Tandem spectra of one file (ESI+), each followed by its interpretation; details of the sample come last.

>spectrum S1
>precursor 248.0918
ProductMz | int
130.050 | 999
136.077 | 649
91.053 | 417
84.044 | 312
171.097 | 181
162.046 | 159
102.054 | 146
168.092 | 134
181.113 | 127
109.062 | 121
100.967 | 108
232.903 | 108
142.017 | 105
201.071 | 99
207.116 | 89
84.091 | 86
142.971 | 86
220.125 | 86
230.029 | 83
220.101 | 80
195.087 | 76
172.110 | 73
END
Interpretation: The ion is C13H14NO4+. Likely class: Carboxylic acids and derivatives. (p = 0.94). It comes off at 1.8 min.
Fragment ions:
m/z 130.050 C5H8NO3+
m/z 102.054 C4H8NO2+
m/z 91.053 C7H7+
m/z 84.044 C4H6NO+
Ranked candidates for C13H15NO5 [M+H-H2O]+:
N-Phenylacetylglutamic acid, O=C(O)CCC(NC(=O)Cc1ccccc1)C(=O)O (0.23)
other (0.77)

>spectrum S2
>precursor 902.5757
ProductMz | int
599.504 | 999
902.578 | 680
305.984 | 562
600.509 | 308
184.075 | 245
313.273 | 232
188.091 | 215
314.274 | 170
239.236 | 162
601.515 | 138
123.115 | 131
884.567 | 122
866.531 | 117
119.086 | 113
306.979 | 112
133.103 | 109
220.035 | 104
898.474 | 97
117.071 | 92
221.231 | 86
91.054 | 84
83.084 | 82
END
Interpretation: [M+H]+ of C47H84NO13P; a weak lead is CCCCCC=CCC=CCC=CCC=CCCCC(=O)OC(COC(=O)CCCCCCCCCCCCCCC)COP(=O)(O)OCCNCC1(O)OCC(O)C(O)C1O or something close to it. Likely class: Glycerophospholipids. (p = 0.59). It comes off at 12.3 min.
Fragment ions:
m/z 902.578 precursor
m/z 866.531 C47H79O12P+•
m/z 599.504 C39H67O4+
m/z 313.273 C19H37O3+
m/z 305.984 C5H9NO12P+
m/z 239.236 C16H31O+
m/z 220.035 C11H8O5+•
m/z 188.091 C8H14NO4+
m/z 184.075 C12H10NO+
m/z 119.086 C9H11+
m/z 91.054 C7H7+
Ranked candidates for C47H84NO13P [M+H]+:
CCCCCC=CCC=CCC=CCC=CCCCC(=O)OC(COC(=O)CCCCCCCCCCCCCCC)COP(=O)(O)OCCNCC1(O)OCC(O)C(O)C1O (0.59)
other (0.41)

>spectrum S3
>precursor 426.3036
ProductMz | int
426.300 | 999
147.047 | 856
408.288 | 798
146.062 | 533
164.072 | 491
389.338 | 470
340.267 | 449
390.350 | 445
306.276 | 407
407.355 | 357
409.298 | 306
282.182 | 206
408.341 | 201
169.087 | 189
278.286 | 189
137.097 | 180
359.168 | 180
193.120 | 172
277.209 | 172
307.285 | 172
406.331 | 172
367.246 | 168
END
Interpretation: Ion formula probably C24H44NO3S+. It comes off at 9.1 min.

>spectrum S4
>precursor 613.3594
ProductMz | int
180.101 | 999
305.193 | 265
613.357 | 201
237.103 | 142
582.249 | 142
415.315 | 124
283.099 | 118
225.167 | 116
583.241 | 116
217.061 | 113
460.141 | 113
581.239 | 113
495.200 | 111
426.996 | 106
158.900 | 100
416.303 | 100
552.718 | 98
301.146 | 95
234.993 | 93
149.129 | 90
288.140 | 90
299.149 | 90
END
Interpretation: Ion formula probably C33H49N4O7+. This scan alone may not settle the call. (p = 0.69). It comes off at 4.6 min.
Fragment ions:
m/z 613.357 precursor
m/z 416.303 C25H40N2O3+•
m/z 415.315 C22H43N2O5+
m/z 283.099 C20H13NO+•
m/z 217.061 C11H9N2O3+
m/z 180.101 C10H14NO2+
m/z 149.129 C6H17N2O2+

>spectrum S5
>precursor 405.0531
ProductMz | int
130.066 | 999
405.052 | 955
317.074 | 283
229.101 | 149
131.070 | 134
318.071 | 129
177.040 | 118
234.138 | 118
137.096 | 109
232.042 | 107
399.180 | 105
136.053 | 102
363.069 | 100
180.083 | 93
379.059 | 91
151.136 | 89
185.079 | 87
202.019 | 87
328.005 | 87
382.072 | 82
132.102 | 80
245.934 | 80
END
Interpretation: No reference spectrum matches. No formula scored well. By mass alone: 137.096 C9H13O+, 132.102 C6H14NO2+. It comes off at 2.8 min.

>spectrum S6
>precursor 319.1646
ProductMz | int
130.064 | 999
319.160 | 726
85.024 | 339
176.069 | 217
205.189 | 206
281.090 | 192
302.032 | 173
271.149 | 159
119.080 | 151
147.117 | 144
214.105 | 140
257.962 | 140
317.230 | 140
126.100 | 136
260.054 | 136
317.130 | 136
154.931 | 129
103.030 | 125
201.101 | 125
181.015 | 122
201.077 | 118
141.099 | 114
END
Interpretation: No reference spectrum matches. No formula scored well. By mass alone: 147.117 C11H15+, 130.064 C9H8N+. Commonly read as 130.064 (indole methylene), though other structures fit. It comes off at 2.1 min.

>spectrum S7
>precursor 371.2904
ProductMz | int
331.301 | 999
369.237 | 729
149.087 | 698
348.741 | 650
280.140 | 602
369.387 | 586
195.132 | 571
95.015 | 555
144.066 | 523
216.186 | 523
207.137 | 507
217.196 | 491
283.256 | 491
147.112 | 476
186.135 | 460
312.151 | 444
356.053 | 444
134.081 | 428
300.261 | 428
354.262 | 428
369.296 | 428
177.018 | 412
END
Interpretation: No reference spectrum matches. No formula scored well. Mass differences fit NH3 to 354.262. By mass alone: 134.081 C5H12NO3+. It comes off at 7.9 min.

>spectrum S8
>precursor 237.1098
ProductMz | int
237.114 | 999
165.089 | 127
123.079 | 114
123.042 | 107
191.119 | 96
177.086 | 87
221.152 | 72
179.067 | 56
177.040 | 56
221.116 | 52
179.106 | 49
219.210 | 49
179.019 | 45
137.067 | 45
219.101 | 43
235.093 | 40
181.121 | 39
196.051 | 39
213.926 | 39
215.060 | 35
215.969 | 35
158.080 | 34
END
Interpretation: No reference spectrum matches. No formula scored well. It comes off at 3.0 min.

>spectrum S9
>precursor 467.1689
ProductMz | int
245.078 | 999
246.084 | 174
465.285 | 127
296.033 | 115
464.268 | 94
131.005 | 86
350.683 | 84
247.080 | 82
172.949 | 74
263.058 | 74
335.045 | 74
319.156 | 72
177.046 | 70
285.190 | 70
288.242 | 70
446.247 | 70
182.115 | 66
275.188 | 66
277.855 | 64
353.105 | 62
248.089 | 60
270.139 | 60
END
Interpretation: Ion formula probably C24H28NaO8+. This scan alone may not settle the call. (p = 0.73). It comes off at 5.2 min.
Fragment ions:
m/z 245.078 C12H14NaO4+

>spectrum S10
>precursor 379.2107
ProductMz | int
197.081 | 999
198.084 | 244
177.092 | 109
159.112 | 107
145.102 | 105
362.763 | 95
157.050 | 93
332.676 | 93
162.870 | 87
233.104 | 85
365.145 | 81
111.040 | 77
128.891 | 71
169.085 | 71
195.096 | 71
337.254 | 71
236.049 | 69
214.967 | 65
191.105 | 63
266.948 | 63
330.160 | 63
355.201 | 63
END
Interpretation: [M+H]+ of C21H30O6; best candidate, uncertain: CCCCCCCCCC(=CC1=C(C)C(=O)C(OC)=C(OC)C1=O)C(=O)O. Likely class: Prenol lipids. (p = 0.56). It comes off at 4.4 min.
Fragment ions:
m/z 197.081 C10H13O4+
m/z 169.085 C9H13O3+
m/z 157.050 C7H9O4+
Ranked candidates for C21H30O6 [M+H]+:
CCCCCCCCCC(=CC1=C(C)C(=O)C(OC)=C(OC)C1=O)C(=O)O (0.56)
other (0.44)

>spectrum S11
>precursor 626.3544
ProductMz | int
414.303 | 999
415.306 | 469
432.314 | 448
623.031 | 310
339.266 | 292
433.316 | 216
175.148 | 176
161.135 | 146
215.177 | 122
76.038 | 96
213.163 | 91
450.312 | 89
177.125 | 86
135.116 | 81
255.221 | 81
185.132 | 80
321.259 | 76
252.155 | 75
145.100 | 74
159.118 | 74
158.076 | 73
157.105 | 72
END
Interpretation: The ion is C32H52NO11+. It comes off at 4.2 min.

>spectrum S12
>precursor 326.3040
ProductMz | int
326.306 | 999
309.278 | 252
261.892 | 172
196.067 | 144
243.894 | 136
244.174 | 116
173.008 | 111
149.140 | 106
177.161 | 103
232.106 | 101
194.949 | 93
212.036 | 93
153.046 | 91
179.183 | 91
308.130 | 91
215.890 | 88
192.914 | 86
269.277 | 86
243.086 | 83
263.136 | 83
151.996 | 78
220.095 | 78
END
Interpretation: Ion formula probably C20H40NO2+. This scan alone may not settle the call. It comes off at 9.0 min.

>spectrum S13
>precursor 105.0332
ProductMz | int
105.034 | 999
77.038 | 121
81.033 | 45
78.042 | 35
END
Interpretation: Ion formula probably C7H5O+. (p = 0.73). It comes off at 1.7 min.
Fragment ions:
m/z 105.034 precursor
m/z 77.038 C6H5+

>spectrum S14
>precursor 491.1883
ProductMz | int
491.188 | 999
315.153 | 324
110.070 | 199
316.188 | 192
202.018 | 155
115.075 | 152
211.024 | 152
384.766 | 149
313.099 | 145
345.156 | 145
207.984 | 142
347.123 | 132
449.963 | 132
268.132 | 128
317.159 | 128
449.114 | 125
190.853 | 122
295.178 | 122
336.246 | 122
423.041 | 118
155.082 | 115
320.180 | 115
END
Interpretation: Ion formula probably C23H32NaO10+. This scan alone may not settle the call. It comes off at 4.1 min.

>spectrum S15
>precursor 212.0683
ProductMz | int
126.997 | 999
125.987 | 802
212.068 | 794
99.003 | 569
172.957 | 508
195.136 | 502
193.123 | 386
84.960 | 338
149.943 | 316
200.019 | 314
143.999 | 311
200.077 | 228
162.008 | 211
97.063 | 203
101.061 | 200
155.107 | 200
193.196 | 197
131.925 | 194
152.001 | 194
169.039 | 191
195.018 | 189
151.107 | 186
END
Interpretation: The ion is C11H11NNaO2+. Another ion of the same compound would help confirm this. Some main peaks are unassigned, so the spectrum may be mixed. It comes off at 3.5 min.

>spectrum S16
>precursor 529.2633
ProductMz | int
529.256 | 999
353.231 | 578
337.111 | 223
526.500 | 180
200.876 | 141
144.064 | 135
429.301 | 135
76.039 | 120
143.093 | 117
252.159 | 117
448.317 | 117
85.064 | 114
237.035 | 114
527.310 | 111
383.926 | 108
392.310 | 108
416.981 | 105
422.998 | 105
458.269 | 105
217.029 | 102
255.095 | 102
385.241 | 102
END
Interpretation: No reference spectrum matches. No formula scored well. Mass differences fit C6H8O6 to 353.231. By mass alone: 76.039 C2H6NO2+. It comes off at 4.2 min.

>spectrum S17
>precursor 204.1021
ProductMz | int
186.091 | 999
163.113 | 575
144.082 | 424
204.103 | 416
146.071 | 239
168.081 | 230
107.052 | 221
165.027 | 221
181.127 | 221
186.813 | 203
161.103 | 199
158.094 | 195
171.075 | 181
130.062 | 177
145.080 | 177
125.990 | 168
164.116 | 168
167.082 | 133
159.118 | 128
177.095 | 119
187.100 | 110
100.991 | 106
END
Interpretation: Ion C12H14NO2+, likely [M+H]+ of C12H13NO2; structure open. Some main peaks are unassigned, so the spectrum may be mixed. It comes off at 4.0 min.

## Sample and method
Organism or sample type: Homo sapiens
Instrument: maXis 4G
Preparation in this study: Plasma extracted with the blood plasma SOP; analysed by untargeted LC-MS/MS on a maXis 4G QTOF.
Material: blood plasma
Clinical group: liver cirrhosis
Title: Nobel twin study blood plasma
Tags: blood, serum, twins, NAFLD, Cirrhosis
Accession: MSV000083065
